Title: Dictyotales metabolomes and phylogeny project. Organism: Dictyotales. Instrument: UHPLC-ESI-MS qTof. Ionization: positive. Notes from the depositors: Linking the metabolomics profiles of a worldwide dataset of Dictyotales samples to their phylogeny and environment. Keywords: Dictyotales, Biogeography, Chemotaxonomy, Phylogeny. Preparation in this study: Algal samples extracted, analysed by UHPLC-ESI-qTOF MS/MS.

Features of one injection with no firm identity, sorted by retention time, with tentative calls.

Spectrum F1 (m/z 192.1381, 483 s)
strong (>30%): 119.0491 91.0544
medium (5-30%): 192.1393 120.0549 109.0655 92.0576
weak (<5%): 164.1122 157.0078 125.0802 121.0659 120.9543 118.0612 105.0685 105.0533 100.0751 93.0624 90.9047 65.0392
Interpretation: The ion is C12H18NO+. Class: Benzene and substituted derivatives. A better scan would help confirm this.

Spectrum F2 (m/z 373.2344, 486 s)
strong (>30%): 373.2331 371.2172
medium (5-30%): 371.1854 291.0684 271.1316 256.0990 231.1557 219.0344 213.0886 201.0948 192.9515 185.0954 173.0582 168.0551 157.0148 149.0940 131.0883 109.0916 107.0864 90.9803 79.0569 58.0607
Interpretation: Fragments with one fitting formula: 168.0551 C10H6N3+, 107.0864 C8H11+.

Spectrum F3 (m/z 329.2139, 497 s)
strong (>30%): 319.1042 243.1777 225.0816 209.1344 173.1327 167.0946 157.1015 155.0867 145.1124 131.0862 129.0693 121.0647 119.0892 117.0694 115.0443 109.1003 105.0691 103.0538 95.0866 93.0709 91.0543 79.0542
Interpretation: Fragments with one fitting formula: 129.0693 C10H9+, 117.0694 C9H9+, 105.0691 C8H9+, 91.0543 C7H7+, 79.0542 C6H7+. Possible markers: 91.0543 (benzyl or tropylium).

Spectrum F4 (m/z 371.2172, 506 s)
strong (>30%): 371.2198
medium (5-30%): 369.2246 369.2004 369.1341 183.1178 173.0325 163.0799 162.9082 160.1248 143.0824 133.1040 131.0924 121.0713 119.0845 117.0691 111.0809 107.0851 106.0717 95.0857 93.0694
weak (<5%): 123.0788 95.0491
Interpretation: Fragments with one fitting formula: 117.0691 C9H9+, 111.0809 C7H11O+, 107.0851 C8H11+, 95.0857 C7H11+, 93.0694 C7H9+.

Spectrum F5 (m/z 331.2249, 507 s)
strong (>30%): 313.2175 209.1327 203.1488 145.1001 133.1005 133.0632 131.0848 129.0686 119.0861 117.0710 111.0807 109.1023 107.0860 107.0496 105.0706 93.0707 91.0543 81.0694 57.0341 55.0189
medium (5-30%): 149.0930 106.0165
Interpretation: Fragments: 107.0496 C7H7O+, 91.0543 C7H7+. Tentative composition C21H31O3+.

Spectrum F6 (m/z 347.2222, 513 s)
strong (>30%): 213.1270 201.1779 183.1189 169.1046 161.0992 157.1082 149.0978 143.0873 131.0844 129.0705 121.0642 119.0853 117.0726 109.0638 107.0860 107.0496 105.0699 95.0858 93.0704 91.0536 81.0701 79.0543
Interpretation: Assigned ions: 129.0705 C10H9+, 107.0496 C7H7O+, 95.0858 C7H11+, 93.0704 C7H9+, 91.0536 C7H7+, 79.0543 C6H7+. Ion C21H31O4+, likely [M+H]+ of C21H30O4; structure open.

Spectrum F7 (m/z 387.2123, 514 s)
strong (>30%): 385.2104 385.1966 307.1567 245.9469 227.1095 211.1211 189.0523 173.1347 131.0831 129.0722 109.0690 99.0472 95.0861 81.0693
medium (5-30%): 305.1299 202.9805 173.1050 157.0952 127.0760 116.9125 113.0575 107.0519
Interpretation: Fragments with one fitting formula: 127.0760 C7H11O2+, 95.0861 C7H11+, 81.0693 C6H9+.

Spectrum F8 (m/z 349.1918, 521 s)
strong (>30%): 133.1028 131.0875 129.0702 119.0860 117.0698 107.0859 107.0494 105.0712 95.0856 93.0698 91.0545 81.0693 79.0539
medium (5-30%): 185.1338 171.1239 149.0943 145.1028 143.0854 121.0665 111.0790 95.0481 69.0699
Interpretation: Fragments with one fitting formula: 129.0702 C10H9+, 107.0859 C8H11+, 93.0698 C7H9+, 91.0545 C7H7+, 79.0539 C6H7+. Possible markers: 91.0545 (benzyl or tropylium).

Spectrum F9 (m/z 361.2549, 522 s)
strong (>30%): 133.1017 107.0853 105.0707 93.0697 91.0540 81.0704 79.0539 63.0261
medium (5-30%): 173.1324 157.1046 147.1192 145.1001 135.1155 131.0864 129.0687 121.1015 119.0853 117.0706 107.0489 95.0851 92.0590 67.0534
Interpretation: Peaks explained: 133.1017 C10H13+, 105.0707 C8H9+, 93.0697 C7H9+, 91.0540 C7H7+, 79.0539 C6H7+, 63.0261 C2H7S+. Tentative composition C23H37OS+.

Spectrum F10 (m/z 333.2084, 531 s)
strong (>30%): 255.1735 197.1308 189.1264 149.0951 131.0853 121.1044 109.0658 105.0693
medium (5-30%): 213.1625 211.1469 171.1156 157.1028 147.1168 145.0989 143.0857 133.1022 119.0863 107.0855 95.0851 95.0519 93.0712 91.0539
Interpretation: Fragments with one fitting formula: 143.0857 C11H11+, 131.0853 C10H11+, 119.0863 C9H11+, 107.0855 C8H11+, 105.0693 C8H9+.

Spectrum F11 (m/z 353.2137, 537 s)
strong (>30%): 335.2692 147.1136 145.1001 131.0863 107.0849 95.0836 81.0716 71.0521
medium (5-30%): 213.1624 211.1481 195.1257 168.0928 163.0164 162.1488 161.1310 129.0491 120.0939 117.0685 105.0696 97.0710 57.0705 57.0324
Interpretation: Fragments with one fitting formula: 131.0863 C10H11+, 107.0849 C8H11+, 105.0696 C8H9+, 57.0705 C4H9+.

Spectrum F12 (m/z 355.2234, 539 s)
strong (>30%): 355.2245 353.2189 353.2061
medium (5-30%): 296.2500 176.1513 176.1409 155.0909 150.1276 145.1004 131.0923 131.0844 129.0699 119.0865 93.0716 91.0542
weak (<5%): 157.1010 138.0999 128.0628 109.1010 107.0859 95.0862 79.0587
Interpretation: Main product ions: 157.1010 C12H13+, 145.1004 C11H13+, 129.0699 C10H9+, 119.0865 C9H11+, 109.1010 C8H13+, 91.0542 C7H7+. Tentative composition C21H32NaO3+.

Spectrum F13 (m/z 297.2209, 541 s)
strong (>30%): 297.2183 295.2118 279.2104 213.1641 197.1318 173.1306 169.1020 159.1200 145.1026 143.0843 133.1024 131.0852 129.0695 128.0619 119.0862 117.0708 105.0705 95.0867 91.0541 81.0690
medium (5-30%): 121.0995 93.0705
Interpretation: Neutral losses: H2O to 279.2104. Fragments with one fitting formula: 131.0852 C10H11+, 129.0695 C10H9+, 119.0862 C9H11+, 117.0708 C9H9+, 91.0541 C7H7+. Possible markers: 91.0541 (benzyl or tropylium).

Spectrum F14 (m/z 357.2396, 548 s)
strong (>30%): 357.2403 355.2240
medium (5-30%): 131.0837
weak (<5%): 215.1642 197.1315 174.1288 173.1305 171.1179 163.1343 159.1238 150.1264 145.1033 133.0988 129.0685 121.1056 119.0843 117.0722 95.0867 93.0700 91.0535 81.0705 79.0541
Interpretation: Assigned ions: 93.0700 C7H9+, 91.0535 C7H7+, 81.0705 C6H9+. Tentative composition C21H34NaO3+.

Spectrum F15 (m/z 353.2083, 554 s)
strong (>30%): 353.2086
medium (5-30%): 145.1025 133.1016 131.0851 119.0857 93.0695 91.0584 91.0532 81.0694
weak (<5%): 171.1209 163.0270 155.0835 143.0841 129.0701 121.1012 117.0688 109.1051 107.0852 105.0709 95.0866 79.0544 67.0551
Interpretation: Peaks explained: 133.1016 C10H13+, 131.0851 C10H11+, 93.0695 C7H9+, 81.0694 C6H9+. Tentative composition C21H30NaO3+.

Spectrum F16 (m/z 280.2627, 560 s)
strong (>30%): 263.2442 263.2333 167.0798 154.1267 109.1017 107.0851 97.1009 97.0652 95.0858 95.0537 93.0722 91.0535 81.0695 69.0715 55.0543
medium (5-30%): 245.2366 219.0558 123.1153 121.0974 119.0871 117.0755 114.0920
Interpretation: Assigned ions: 109.1017 C8H13+, 95.0858 C7H11+, 81.0695 C6H9+. A weak lead: FA 18:2 amide, C18H33NO, [M+H]+.

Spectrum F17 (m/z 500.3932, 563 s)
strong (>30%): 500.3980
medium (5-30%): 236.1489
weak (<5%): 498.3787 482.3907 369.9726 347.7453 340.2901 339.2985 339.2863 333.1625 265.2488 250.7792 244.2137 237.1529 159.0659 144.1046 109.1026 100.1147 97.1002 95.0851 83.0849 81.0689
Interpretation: Fragments with one fitting formula: 95.0851 C7H11+, 83.0849 C6H11+.

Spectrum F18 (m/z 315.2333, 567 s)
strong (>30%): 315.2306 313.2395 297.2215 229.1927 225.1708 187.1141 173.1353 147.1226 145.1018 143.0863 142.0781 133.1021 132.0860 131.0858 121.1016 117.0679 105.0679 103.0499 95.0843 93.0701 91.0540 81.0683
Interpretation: Fragments with one fitting formula: 131.0858 C10H11+, 121.1016 C9H13+, 103.0499 C3H7N2O2+, 93.0701 C7H9+, 91.0540 C7H7+. Possible markers: 91.0540 (benzyl or tropylium).

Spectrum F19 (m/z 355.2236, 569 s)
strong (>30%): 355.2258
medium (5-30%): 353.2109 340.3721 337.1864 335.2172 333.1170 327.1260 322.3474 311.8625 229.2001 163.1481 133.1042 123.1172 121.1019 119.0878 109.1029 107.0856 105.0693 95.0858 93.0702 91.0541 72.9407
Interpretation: Main product ions: 121.1019 C9H13+, 95.0858 C7H11+. Tentative composition C21H32NaO3+.

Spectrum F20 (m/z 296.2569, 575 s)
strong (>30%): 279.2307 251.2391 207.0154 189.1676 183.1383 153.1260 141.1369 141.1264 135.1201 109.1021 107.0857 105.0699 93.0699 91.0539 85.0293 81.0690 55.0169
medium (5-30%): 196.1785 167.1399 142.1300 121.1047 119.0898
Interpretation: Neutral losses: NH3 to 279.2307. Fragments: 279.2307 C18H31O2+, 183.1383 C11H19O2+, 141.1264 C9H17O+. Tentative composition C18H34NO2+.

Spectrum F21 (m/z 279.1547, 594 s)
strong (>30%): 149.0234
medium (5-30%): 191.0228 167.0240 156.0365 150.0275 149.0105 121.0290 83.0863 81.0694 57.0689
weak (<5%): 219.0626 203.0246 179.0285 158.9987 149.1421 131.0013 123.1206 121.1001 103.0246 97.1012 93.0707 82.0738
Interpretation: Tentative composition C14H24NaO4+. A better scan would help confirm this.

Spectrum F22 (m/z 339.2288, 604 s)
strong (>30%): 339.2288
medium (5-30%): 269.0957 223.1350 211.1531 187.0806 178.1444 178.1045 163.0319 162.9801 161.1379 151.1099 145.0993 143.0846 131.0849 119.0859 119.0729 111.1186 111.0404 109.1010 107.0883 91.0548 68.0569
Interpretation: Assigned ions: 131.0849 C10H11+, 91.0548 C7H7+. Tentative composition C21H32NaO2+.
